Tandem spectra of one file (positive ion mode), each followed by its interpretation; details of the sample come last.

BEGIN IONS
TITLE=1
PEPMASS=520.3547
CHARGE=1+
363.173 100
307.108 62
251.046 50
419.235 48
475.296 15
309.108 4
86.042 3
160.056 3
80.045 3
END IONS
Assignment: Neutral losses: C2H7N to 475.296. [M+NH4]+ of C30H47O4P; best candidate, uncertain: bis(2,4-ditert-butylphenyl) ethyl phosphate, CCOP(=O)(Oc1ccc(C(C)(C)C)cc1C(C)(C)C)Oc1ccc(C(C)(C)C)cc1C(C)(C)C. Observed at 5.8 min.
Ranked candidates for C30H47O4P [M+NH4]+: bis(2,4-ditert-butylphenyl) ethyl phosphate, CCOP(=O)(Oc1ccc(C(C)(C)C)cc1C(C)(C)C)Oc1ccc(C(C)(C)C)cc1C(C)(C)C, p=65% | something else, p=35%

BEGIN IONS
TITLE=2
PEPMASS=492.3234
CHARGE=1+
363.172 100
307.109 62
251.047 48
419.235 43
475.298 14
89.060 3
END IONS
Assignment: Neutral losses: NH3 to 475.298. [M+NH4]+ of C28H43O4P; best candidate, uncertain: bis(2,4-ditert-butylphenyl) hydrogen phosphate, CC(C)(C)c1ccc(OP(=O)(O)Oc2ccc(C(C)(C)C)cc2C(C)(C)C)c(C(C)(C)C)c1. Observed at 5.8 min.
Ranked candidates for C28H43O4P [M+NH4]+: bis(2,4-ditert-butylphenyl) hydrogen phosphate, CC(C)(C)c1ccc(OP(=O)(O)Oc2ccc(C(C)(C)C)cc2C(C)(C)C)c(C(C)(C)C)c1, p=64% | bis(2,6-ditert-butylphenyl) hydrogen phosphate, CC(C)(C)c1cccc(C(C)(C)C)c1OP(=O)(O)Oc1c(C(C)(C)C)cccc1C(C)(C)C, p=4% | bis(3,5-ditert-butylphenyl) hydrogen phosphate, CC(C)(C)c1cc(OP(=O)(O)Oc2cc(C(C)(C)C)cc(C(C)(C)C)c2)cc(C(C)(C)C)c1, p=3% | something else, p=29%

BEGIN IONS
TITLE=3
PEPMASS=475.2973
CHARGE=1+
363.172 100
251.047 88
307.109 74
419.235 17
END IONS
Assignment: Neutral losses: C4H8 to 419.235. Fragments: 363.172 C20H28O4P+, 307.109 C16H20O4P+, 251.047 C12H12O4P+. [M+H]+ of C28H43O4P; best candidate, uncertain: bis(2,4-ditert-butylphenyl) hydrogen phosphate, CC(C)(C)c1ccc(OP(=O)(O)Oc2ccc(C(C)(C)C)cc2C(C)(C)C)c(C(C)(C)C)c1. Likely class: Organic phosphoric acids and derivatives. Observed at 5.8 min.
Ranked candidates for C28H43O4P [M+H]+: bis(2,4-ditert-butylphenyl) hydrogen phosphate, CC(C)(C)c1ccc(OP(=O)(O)Oc2ccc(C(C)(C)C)cc2C(C)(C)C)c(C(C)(C)C)c1, p=59% | something else, p=41%

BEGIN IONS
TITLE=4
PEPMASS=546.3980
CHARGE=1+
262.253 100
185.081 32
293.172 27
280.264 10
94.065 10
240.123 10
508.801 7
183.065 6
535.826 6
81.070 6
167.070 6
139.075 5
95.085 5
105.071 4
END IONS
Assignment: Ion formula probably C27H57NNaO8+. This ion alone may not settle the call. Observed at 5.8 min.

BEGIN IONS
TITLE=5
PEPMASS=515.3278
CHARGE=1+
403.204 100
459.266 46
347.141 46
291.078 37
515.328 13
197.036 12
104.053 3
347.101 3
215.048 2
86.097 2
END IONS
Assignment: Neutral losses: C4H8 to 459.266. C31H48O4P+; most likely C31H47O4P as [M+H]+. No structure assigned. Observed at 5.9 min.

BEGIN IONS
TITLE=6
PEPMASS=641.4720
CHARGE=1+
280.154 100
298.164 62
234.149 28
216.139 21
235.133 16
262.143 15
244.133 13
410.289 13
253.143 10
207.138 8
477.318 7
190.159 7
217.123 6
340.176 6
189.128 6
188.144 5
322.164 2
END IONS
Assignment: Ion formula probably C35H65N2O8+. Observed at 5.9 min.

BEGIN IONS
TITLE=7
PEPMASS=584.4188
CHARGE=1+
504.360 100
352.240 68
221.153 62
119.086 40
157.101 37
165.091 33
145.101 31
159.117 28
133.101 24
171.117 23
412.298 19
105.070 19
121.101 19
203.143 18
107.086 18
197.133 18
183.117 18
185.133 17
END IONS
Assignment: Fragments with one fitting formula: 159.117 C12H15+, 157.101 C12H13+, 145.101 C11H13+, 133.101 C10H13+, 119.086 C9H11+. Observed at 5.9 min.

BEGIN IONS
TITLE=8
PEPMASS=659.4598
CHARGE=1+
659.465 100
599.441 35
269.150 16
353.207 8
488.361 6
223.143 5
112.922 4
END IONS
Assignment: Neutral losses: C2H4O2 to 599.441. C36H64N2NaO7+; most likely C36H64N2O7 as [M+Na]+. No structure assigned. Observed at 5.9 min.

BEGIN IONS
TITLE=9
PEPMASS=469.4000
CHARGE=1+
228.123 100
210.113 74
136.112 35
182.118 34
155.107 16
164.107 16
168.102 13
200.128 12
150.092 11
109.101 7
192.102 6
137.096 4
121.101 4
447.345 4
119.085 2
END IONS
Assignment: Ion formula probably C27H53N2O4+. This ion alone may not settle the call. Observed at 5.9 min.

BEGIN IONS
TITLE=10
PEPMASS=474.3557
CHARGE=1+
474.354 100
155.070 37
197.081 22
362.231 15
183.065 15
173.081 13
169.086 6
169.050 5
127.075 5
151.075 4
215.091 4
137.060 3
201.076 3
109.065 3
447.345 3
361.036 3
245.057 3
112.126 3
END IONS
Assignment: Ion formula probably C27H49NNaO4+. This ion alone may not settle the call. Observed at 5.9 min.

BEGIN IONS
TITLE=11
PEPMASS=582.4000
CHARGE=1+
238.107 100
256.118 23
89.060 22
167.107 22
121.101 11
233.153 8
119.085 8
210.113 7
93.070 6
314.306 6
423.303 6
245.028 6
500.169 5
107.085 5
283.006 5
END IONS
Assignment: Ion formula probably C32H56NO8+. Observed at 5.9 min.

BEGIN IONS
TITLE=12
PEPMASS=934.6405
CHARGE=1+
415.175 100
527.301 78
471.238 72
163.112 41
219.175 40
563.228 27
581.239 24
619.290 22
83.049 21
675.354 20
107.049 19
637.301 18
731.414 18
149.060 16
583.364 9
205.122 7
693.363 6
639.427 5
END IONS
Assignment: [M+NH4]+ of C56H84O10, probably CC(C)(C)c1cc(CCC(=O)OCC(CO)(COC(=O)CCc2cc(C(C)(C)C)c(O)c(C(C)(C)C)c2)COC(=O)CCc2cc(C(C)(C)C)c(O)c(C(C)(C)C)c2)cc(C(C)(C)C)c1O. Observed at 6.0 min.
Ranked candidates for C56H84O10 [M+NH4]+: CC(C)(C)c1cc(CCC(=O)OCC(CO)(COC(=O)CCc2cc(C(C)(C)C)c(O)c(C(C)(C)C)c2)COC(=O)CCc2cc(C(C)(C)C)c(O)c(C(C)(C)C)c2)cc(C(C)(C)C)c1O, p=75% | something else, p=25%

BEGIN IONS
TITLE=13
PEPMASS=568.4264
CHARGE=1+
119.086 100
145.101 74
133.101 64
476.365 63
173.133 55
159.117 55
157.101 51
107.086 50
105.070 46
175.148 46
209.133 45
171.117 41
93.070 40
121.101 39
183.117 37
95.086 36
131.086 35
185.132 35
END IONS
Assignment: Ion formula probably C40H55O2+. What was isolated is the M+1 isotope of that ion. Observed at 6.0 min.

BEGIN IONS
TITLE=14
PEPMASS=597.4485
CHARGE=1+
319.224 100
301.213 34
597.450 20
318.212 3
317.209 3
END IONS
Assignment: Ion formula probably C36H62NaO5+. This scan alone may not settle the call. Observed at 6.0 min.

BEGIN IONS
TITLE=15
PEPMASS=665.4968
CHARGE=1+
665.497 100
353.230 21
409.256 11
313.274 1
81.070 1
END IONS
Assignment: Main product ions: 409.256 C21H38NaO6+, 313.274 C19H37O3+, 81.070 C6H9+. Ion formula probably C37H70NaO8+. Observed at 6.0 min.

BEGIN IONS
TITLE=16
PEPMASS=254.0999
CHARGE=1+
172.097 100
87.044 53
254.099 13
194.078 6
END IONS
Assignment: [M+Na]+ of C10H17NO5; best candidate, uncertain: 2-[acetyl(2-acetyloxyethyl)amino]ethyl acetate, CC(=O)OCCN(CCOC(C)=O)C(C)=O. Observed at 6.1 min.
Ranked candidates for C10H17NO5 [M+Na]+: 2-[acetyl(2-acetyloxyethyl)amino]ethyl acetate, CC(=O)OCCN(CCOC(C)=O)C(C)=O, p=65% | something else, p=35%

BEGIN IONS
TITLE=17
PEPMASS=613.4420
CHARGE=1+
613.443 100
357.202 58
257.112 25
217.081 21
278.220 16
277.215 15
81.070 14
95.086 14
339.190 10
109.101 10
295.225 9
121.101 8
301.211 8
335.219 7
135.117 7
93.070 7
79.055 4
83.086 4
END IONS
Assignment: Fragments with one fitting formula: 135.117 C10H15+, 121.101 C9H13+, 109.101 C8H13+, 95.086 C7H11+, 81.070 C6H9+. Observed at 6.1 min.

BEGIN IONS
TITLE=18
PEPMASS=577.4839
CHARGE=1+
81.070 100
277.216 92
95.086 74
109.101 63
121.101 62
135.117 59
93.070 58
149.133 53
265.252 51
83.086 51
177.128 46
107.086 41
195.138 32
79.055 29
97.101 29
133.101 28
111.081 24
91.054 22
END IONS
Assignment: Ion formula probably C36H65O5+. This scan alone may not settle the call. Observed at 6.1 min.

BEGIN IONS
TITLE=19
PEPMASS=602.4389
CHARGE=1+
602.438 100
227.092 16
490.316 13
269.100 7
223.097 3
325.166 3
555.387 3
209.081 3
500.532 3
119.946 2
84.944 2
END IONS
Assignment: Ion formula probably C34H61NNaO6+. This scan alone may not settle the call. Observed at 6.1 min.

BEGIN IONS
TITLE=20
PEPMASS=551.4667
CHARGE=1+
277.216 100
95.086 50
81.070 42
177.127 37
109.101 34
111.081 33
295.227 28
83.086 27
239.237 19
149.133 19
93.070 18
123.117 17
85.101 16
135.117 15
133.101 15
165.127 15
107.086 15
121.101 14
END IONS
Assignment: Assigned ions: 277.216 C18H29O2+, 95.086 C7H11+, 81.070 C6H9+. Ion formula probably C34H63O5+. Observed at 6.1 min.

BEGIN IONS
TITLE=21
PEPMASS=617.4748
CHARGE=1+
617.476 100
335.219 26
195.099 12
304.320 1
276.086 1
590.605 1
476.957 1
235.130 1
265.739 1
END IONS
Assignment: C36H66NaO6+; most likely C36H66O6 as [M+Na]+. No structure assigned. Likely class: Fatty Acyls. Observed at 6.1 min.

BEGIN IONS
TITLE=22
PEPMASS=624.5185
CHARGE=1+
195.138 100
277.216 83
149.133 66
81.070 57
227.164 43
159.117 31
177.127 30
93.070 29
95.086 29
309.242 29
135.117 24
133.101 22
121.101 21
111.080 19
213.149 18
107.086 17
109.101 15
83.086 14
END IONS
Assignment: Fragments: 277.216 C18H29O2+, 195.138 C12H19O2+, 149.133 C11H17+. C37H70NO6+; most likely C37H66O6 as [M+NH4]+. No structure assigned. Observed at 6.2 min.

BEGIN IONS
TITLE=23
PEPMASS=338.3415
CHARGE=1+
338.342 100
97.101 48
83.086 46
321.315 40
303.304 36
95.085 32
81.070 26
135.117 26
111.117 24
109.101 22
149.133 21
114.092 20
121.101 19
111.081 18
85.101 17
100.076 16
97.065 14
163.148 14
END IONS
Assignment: Neutral losses: NH3 to 321.315, H2O + NH3 to 303.304. A weak lead: FA 22:1 amide, C22H43NO, [M+H]+. Observed at 6.2 min.

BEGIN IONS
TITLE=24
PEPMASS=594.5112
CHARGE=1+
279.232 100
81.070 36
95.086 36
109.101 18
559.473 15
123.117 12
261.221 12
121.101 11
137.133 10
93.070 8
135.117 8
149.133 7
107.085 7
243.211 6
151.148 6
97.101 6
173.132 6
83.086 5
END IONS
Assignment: Neutral losses: H2O + NH3 to 559.473. Ion formula probably C36H68NO5+. Observed at 6.2 min.

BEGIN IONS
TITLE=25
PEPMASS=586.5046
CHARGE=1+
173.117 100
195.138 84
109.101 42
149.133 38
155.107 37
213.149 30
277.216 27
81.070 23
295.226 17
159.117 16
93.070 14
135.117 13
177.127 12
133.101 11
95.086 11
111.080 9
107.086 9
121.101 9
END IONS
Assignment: C34H68NO6+; most likely C34H64O6 as [M+NH4]+. No structure assigned. This scan alone may not settle the call. Observed at 6.2 min.

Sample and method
Organism or sample type: Zea mays, Bacillus subtilis
Mass spectrometer: Q-Exactive
Study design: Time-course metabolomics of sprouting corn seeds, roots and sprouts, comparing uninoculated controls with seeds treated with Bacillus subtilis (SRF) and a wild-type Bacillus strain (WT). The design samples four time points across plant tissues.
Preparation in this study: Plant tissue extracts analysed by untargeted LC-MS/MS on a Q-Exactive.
Sample metadata: material: seed; time: time point T4
Project: Corn Time Laps II
